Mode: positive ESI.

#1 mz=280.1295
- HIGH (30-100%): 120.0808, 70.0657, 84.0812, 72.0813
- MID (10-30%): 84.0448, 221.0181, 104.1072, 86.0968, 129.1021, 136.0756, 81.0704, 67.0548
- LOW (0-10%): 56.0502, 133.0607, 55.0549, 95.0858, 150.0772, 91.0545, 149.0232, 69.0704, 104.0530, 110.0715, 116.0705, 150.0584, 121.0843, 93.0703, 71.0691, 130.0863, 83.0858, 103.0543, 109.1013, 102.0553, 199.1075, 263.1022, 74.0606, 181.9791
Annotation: [M+H]+ of C13H17N3O4; a weak lead is Phe-Asn, NC(=O)CC(NC(=O)C(N)Cc1ccccc1)C(=O)O or something close to it. Likely class: Carboxylic acids and derivatives. Retention 31 s.
Candidates for C13H17N3O4 [M+H]+, with the chance of each: Phe-Asn, NC(=O)CC(NC(=O)C(N)Cc1ccccc1)C(=O)O: 55%; none of these: 45%

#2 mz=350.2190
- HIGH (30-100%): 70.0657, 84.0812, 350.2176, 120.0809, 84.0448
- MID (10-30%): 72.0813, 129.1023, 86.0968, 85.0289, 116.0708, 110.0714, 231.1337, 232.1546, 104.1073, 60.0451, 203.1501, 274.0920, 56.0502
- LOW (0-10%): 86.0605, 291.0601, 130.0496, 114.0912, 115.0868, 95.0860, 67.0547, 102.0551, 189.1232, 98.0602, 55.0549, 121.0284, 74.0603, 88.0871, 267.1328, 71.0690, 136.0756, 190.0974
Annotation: Ion C17H28N5O3+, likely [M+H]+ of C17H27N5O3; structure open. Likely class: Carboxylic acids and derivatives. Retention 46 s.
Candidates for C17H27N5O3 [M+H]+, with the chance of each: CN(C)C(=N)NCCCC(NC(=O)C(N)Cc1ccccc1)C(=O)O (in silico): 11%; CN(C)C(=N)NCCCC(N)C(=O)NC(Cc1ccccc1)C(=O)O (in silico): 8%; none of these: 81%

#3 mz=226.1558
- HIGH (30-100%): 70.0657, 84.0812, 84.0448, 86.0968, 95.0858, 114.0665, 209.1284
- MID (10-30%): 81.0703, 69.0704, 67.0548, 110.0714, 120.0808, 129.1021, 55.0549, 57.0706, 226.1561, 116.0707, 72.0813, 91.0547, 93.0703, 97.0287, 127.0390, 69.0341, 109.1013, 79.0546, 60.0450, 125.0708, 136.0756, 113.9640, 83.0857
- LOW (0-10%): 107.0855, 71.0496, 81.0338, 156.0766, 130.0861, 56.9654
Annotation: Ion formula probably C11H20N3O2+. This spectrum alone may not be enough to confirm it. Retention 51 s.

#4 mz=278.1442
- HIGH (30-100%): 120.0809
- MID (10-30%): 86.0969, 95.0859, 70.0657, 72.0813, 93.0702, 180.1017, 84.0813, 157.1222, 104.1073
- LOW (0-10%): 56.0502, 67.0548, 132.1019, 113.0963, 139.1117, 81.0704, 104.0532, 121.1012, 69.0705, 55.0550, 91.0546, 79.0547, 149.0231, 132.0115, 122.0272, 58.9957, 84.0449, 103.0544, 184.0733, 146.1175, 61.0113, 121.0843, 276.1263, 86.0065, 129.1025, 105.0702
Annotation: Low-mass fragments fit 95.0859 C7H11+, 93.0702 C7H9+, 86.0969 C5H12N+, 72.0813 C4H10N+, 70.0657 C4H8N+. Commonly read as 70.0657 (proline immonium), though other structures fit. Retention 141 s.

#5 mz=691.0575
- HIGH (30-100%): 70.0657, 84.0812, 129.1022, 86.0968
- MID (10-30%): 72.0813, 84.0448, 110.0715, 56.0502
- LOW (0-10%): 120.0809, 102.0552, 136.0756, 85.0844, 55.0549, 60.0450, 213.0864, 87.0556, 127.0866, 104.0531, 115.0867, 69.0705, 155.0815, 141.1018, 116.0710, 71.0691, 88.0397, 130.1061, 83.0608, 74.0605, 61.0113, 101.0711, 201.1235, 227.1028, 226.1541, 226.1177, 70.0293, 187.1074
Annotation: Low-mass fragments fit 86.0968 C5H12N+, 84.0812 C5H10N+, 84.0448 C4H6NO+, 72.0813 C4H10N+, 70.0657 C4H8N+. Commonly read as 86.0968 (leucine or isoleucine immonium), 84.0812 (lysine or pipecolate immonium), 84.0448 (glutamate or glutamine fragment), though other structures fit. Retention 365 s.

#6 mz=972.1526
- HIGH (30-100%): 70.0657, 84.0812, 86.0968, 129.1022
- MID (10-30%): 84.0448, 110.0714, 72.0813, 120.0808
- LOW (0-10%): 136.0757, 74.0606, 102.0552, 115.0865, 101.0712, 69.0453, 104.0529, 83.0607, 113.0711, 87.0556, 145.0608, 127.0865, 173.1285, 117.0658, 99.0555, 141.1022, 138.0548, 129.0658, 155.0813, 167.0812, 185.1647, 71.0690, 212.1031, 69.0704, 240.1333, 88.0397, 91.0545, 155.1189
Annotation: Low-mass fragments fit 110.0714 C5H8N3+, 86.0968 C5H12N+, 84.0812 C5H10N+, 84.0448 C4H6NO+, 70.0657 C4H8N+. Commonly read as 110.0714 (histidine immonium), 86.0968 (leucine or isoleucine immonium), 84.0812 (lysine or pipecolate immonium), though other structures fit. Retention 372 s.

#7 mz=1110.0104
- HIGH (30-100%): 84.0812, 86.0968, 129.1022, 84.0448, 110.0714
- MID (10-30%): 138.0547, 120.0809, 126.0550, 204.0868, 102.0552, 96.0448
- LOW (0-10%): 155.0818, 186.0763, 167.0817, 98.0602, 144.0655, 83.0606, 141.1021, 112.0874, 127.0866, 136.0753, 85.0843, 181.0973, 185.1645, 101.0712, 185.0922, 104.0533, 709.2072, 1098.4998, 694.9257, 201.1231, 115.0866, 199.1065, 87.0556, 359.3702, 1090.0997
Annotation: Low-mass fragments fit 120.0809 C8H10N+, 110.0714 C5H8N3+, 86.0968 C5H12N+, 84.0812 C5H10N+, 84.0448 C4H6NO+. Commonly read as 120.0809 (phenylalanine immonium), 110.0714 (histidine immonium), 86.0968 (leucine or isoleucine immonium), though other structures fit. Retention 373 s.

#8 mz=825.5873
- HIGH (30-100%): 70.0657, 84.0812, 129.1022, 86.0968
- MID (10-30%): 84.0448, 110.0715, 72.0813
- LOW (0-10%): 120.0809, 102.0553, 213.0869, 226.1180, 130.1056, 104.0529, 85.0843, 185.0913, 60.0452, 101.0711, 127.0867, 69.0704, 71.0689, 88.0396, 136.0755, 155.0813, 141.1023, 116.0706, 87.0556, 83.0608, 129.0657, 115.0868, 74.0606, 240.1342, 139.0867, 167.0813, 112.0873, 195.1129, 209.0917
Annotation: Low-mass fragments fit 110.0715 C5H8N3+, 86.0968 C5H12N+, 84.0812 C5H10N+, 84.0448 C4H6NO+, 70.0657 C4H8N+. Commonly read as 110.0715 (histidine immonium), 86.0968 (leucine or isoleucine immonium), 84.0812 (lysine or pipecolate immonium), though other structures fit. Retention 374 s.

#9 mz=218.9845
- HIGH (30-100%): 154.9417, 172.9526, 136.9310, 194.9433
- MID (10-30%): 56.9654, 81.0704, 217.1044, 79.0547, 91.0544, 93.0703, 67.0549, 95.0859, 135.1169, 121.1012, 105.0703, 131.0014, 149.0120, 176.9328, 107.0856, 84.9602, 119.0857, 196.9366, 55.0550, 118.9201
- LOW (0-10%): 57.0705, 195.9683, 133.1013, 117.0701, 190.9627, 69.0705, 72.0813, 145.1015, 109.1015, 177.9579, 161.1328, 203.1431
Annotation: Reads as inorganic or metal-containing ion. A better scan would help confirm this. Retention 450 s.

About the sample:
Organism: Mus musculus
Instrument: Q Exactive Plus
Treatment: vehicle
Health: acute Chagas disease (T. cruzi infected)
Material: large intestine tissue
Time: 10 days of treatment
Intestine segment position: B
Project: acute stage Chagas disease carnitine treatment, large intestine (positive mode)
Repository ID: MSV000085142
